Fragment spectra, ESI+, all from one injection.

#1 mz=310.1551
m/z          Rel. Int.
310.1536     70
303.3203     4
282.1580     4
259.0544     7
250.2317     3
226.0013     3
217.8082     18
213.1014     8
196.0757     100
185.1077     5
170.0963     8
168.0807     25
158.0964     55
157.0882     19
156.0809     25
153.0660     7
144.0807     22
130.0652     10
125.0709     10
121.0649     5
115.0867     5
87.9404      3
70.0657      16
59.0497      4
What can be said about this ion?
Ranked ion formulas (unconfirmed): C18H20N3O2+ (score 0.76, explains 65%). If right, neutral C18H19N3O2, [M+H]+. Under C18H20N3O2+: fragment formulas: 196.0757 C13H10NO+, 185.1077 C12H13N2+, 170.0963 C12H12N+, 168.0807 C12H10N+, 158.0964 C11H12N+, 156.0809 C11H10N+, 153.0660 C7H9N2O2+, 144.0807 C10H10N+, 130.0652 C9H8N+, 125.0709 C6H9N2O+, 121.0649 C8H9O+, 115.0867 C5H11N2O+, 70.0657 C4H8N+, 59.0497 C3H7O+. RT 180 s.

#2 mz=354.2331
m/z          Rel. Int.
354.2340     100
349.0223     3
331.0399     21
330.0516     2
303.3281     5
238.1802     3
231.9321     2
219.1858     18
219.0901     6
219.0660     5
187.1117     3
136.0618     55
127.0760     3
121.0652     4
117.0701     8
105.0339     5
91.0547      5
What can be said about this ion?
Small ions: 136.0618 C5H6N5+, 127.0760 C7H11O2+, 121.0652 C8H9O+, 117.0701 C9H9+, 91.0547 C7H7+. RT 182 s.

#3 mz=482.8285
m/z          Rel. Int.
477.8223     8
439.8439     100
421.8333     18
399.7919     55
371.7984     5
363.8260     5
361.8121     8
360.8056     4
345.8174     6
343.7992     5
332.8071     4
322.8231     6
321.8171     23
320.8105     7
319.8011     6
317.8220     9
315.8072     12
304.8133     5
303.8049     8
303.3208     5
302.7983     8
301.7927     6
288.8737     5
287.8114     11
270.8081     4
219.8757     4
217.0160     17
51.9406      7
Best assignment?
Likely inorganic or metal-containing ion. (p = 0.80). RT 183 s.

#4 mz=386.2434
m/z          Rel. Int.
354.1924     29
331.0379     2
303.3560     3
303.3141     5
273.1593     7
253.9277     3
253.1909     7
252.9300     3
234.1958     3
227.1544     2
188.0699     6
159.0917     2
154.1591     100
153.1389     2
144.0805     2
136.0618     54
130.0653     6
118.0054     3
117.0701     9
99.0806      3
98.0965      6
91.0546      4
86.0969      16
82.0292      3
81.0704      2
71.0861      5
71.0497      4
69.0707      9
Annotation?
Small ions: 154.1591 C10H20N+, 136.0618 C5H6N5+, 130.0653 C9H8N+, 117.0701 C9H9+, 98.0965 C6H12N+, 86.0969 C5H12N+, 71.0861 C5H11+. RT 183 s.

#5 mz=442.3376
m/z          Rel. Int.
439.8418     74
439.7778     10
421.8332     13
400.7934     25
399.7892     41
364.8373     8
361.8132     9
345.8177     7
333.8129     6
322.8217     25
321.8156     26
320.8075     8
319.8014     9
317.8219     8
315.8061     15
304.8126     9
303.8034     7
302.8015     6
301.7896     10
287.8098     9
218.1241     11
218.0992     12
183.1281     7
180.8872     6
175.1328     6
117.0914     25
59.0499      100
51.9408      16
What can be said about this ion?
Tentative composition C21H48NO8+. This scan alone may not settle the call. Much of the strong signal is not assigned to this ion. RT 185 s.

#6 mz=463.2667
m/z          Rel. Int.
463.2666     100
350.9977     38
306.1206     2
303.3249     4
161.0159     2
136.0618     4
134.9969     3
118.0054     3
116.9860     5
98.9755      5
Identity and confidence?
Tentative composition C21H44KO8+. Another ion of the same compound would help confirm this. RT 186 s.

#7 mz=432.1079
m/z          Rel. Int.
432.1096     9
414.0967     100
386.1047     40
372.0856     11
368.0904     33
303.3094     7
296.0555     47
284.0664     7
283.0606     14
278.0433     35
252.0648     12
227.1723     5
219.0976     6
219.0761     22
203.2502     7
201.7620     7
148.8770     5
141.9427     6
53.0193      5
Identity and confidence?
Tentative composition C24H18NO7+. RT 186 s.

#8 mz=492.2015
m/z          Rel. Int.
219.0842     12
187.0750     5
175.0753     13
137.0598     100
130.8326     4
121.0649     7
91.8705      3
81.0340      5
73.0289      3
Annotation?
Tentative composition C28H30NO7+. (p = 0.83). RT 188 s.
Peak assignments: 187.0750 C12H11O2+; 175.0753 C11H11O2+; 137.0598 C8H9O2+; 121.0649 C8H9O+; 81.0340 C5H5O+

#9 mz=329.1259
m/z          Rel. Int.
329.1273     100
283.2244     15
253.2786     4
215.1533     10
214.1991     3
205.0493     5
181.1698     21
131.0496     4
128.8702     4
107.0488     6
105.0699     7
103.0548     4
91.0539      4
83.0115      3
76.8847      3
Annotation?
Small ions: 105.0699 C8H9+, 103.0548 C8H7+. RT 191 s.

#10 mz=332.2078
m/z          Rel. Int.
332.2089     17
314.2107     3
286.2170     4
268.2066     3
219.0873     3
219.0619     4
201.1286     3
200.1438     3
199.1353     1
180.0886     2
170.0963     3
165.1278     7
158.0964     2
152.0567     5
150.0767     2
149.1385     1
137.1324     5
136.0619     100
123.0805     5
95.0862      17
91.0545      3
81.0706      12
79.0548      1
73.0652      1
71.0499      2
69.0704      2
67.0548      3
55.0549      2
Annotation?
Small ions: 165.1278 C11H17O+, 136.0619 C5H6N5+, 95.0862 C7H11+, 81.0706 C6H9+. Ranked ion formulas (unconfirmed): C17H26N5O2+ (score 0.28, explains 72%). RT 193 s.

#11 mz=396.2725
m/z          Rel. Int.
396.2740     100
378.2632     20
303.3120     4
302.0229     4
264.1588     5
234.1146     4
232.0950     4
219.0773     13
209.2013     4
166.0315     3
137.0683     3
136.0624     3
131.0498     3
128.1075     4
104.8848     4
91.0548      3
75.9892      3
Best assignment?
Tentative composition C20H39NNaO5+. This scan alone may not settle the call. RT 199 s.

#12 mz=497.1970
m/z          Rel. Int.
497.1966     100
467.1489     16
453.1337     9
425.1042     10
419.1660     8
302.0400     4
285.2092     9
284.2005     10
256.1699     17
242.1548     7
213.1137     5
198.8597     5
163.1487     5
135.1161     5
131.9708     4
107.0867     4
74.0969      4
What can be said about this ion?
Small ions: 163.1487 C12H19+, 74.0969 C4H12N+. RT 201 s.

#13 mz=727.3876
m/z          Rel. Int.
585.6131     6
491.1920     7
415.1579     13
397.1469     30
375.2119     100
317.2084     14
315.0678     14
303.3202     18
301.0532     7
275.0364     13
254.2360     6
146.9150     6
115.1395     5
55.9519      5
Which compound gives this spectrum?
No confident match or formula. RT 201 s.

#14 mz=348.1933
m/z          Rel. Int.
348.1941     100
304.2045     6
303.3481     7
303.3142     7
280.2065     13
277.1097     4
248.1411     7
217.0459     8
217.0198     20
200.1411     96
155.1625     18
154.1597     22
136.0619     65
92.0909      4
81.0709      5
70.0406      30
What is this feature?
Tentative composition C21H27NNaO2+. (p = 0.54). RT 203 s.
Possible structures for C21H27NO2 [M+Na]+ (probability): 2-[2-(4-tert-butylphenyl)ethylamino]-3-phenylpropanoic acid, CC(C)(C)c1ccc(CCNC(Cc2ccccc2)C(=O)O)cc1 (0.15); CC(C)c1ccc(CCCNC(Cc2ccccc2)C(=O)O)cc1 (in silico) (0.05); something else (0.80)
Peak assignments: 348.1941 C21H27NNaO2+ precursor; 304.2045 C20H27NNa+; 280.2065 C20H26N+; 248.1411 C16H19NNa+; 200.1411 C12H19NNa+; 154.1597 C10H20N+; 81.0709 C6H9+

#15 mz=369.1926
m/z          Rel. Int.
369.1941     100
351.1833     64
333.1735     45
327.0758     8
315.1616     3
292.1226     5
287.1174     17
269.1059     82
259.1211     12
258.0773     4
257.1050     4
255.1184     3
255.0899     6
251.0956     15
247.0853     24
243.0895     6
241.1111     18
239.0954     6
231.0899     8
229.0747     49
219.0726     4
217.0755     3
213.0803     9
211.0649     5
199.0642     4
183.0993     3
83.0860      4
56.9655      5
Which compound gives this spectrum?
Precursor loses H2O to 351.1833, 2 H2O to 333.1735. RT 205 s.

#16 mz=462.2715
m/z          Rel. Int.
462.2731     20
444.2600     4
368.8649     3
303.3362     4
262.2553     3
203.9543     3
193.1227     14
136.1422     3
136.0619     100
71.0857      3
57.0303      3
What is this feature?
Small ions: 136.0619 C5H6N5+. Ranked ion formulas (unconfirmed): C23H36N5O5+ (score 0.19, explains 56%). RT 206 s.

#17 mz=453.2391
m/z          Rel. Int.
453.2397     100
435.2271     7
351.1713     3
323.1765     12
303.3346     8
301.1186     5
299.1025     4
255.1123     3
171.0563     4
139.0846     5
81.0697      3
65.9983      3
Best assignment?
Tentative composition C21H38N2NaO5S+. This scan alone may not settle the call. (p = 0.75). RT 208 s.
Peak assignments: 453.2397 C21H38N2NaO5S+ precursor; 351.1713 C16H28N2NaO3S+; 323.1765 C15H28N2NaO2S+; 139.0846 C5H12N2NaO+; 81.0697 C6H9+; 65.9983 C3NO+

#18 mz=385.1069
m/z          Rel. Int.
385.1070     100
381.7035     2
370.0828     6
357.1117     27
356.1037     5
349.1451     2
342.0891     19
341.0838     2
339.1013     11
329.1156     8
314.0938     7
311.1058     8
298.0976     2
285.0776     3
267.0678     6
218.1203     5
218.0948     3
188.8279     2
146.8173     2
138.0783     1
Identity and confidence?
Ion C24H17O5+, likely [M+H]+ of C24H16O5; structure open. RT 210 s.

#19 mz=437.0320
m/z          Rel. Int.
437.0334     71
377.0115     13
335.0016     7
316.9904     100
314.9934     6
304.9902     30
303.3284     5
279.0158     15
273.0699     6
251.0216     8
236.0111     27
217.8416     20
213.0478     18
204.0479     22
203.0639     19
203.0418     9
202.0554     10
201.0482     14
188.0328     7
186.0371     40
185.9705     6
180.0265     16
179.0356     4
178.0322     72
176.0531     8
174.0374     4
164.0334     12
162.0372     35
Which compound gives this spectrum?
Precursor loses C2H4O2 to 377.0115, C5H8O4 to 304.9902. RT 210 s.

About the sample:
Study organism: Staphylococcus
Instrument: Q Exactive HF
Preparation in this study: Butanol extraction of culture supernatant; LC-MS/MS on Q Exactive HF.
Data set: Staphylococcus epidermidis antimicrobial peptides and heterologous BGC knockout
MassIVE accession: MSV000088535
